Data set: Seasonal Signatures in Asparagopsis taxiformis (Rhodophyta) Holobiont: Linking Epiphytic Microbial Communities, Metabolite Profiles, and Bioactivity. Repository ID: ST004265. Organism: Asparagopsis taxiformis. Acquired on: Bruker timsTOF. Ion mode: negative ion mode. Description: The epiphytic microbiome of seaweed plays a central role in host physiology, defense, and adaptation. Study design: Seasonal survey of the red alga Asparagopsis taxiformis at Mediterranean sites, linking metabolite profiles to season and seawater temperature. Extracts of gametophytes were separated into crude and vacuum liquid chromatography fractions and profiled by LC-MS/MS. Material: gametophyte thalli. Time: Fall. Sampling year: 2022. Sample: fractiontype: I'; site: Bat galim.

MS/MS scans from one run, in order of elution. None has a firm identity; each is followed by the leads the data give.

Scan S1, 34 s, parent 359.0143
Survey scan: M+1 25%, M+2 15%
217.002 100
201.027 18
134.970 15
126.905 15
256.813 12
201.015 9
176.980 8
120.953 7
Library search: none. Formula candidates: C9H16N2O7PS2- 0.09.

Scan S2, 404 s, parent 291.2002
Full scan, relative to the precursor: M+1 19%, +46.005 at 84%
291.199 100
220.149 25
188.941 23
Tentative composition C15H31O3S-. Another ion of the same compound would help confirm this.

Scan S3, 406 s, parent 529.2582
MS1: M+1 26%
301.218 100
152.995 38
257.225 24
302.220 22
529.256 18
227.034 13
Probably LPG 20:5, C26H43O9P, as [M-H]-. A better scan would help confirm this.
Peak formulas, by exact mass: m/z 529.256 C26H42O9P- (precursor); m/z 301.218 C20H29O2-; m/z 227.034 C13H7O4-; m/z 152.995 C3H6O5P-

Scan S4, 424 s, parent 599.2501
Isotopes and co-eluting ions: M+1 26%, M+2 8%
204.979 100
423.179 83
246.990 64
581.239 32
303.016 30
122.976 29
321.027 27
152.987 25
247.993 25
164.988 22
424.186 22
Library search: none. Formula candidates: C27H44N4O5PS2- 0.31. Precursor loses H2O to 581.239.

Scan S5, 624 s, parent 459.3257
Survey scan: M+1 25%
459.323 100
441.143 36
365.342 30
Tentative composition C26H48ClO4-. Another ion of the same compound would help confirm this.
